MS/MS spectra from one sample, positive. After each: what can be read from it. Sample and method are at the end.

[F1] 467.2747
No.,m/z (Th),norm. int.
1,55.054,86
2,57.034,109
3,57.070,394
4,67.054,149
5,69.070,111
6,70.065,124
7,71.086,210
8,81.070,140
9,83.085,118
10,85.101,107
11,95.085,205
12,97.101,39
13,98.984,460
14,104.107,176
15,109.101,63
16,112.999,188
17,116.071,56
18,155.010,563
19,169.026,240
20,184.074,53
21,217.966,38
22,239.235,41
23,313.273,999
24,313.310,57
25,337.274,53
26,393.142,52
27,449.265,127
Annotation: Losses from the precursor: H2O to 449.265. Fragments with one fitting formula: 95.085 C7H11+, 71.086 C5H11+, 57.070 C4H9+. It comes off at 7.1 min.

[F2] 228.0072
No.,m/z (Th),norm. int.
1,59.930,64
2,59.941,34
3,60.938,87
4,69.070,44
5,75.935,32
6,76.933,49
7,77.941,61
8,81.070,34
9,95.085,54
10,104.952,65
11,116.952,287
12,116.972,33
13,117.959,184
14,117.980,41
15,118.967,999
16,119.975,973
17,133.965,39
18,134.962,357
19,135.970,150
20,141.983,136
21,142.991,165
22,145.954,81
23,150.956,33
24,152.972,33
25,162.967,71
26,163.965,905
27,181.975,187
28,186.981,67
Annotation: Likely inorganic or metal-containing ion. It comes off at 7.1 min.

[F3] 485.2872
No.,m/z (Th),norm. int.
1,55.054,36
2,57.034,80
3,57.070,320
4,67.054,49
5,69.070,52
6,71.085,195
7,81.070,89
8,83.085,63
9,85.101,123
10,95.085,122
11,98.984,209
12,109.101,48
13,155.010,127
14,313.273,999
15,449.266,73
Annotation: Main product ions: 313.273 C19H37O3+, 155.010 C3H8O5P+, 98.984 H4O4P+, 85.101 C6H13+, 71.085 C5H11+, 57.070 C4H9+. A weak lead: LPG 16:0, C22H45O9P, [M+H]+. It comes off at 7.1 min.

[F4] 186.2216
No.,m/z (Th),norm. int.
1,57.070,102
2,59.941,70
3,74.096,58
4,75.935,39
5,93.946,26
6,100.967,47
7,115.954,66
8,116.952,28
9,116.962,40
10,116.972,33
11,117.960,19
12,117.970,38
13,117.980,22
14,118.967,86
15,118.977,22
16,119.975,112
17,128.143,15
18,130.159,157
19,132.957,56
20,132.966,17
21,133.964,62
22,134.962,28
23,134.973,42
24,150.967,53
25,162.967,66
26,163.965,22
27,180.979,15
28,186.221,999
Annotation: Losses from the precursor: C4H8 to 130.159. The ion is C12H28N+. It comes off at 7.1 min.

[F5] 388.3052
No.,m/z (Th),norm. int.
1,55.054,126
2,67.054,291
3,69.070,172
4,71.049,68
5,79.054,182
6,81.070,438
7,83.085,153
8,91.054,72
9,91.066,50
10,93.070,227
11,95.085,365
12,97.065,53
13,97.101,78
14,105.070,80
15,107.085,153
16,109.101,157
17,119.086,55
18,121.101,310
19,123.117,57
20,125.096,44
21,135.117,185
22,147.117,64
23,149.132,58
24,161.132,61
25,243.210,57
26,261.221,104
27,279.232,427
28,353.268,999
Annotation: Losses from the precursor: H2O + NH3 to 353.268. Fragment formulas: 353.268 C21H37O4+, 279.232 C18H31O2+, 95.085 C7H11+, 81.070 C6H9+. A weak lead: MG 18:2;O, C21H38O5, [M+NH4]+. It comes off at 7.1 min.

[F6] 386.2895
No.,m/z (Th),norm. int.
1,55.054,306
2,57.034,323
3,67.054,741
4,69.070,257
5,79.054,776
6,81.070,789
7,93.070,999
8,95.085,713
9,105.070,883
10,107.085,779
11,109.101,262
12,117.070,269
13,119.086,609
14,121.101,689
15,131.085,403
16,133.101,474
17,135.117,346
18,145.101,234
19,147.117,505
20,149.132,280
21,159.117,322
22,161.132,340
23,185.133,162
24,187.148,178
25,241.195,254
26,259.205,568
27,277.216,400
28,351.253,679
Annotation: Losses from the precursor: H2O + NH3 to 351.253. Fragments: 107.085 C8H11+, 105.070 C8H9+, 93.070 C7H9+, 81.070 C6H9+. A weak lead: MG 18:3;O, C21H36O5, [M+NH4]+. It comes off at 7.1 min.

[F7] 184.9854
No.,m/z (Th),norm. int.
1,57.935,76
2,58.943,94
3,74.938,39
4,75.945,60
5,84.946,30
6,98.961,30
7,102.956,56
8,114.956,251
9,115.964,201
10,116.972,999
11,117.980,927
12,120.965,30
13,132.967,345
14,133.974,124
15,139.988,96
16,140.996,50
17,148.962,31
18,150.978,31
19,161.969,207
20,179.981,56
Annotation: Likely inorganic or metal-containing ion. It comes off at 7.1 min.

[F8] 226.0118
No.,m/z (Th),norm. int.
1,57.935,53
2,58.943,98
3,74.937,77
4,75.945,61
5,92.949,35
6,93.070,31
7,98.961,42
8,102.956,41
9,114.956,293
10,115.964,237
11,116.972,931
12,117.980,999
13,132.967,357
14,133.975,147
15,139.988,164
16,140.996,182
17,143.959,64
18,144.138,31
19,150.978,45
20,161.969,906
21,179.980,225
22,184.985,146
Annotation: Likely inorganic or metal-containing ion. It comes off at 7.1 min.

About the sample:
Organism or sample type: Mus musculus
MS platform: Q Exactive
Extract: 70% methanol
Genotype: Baat knockout
Material: jejunum
Title: BAAT knockout mouse metabolome
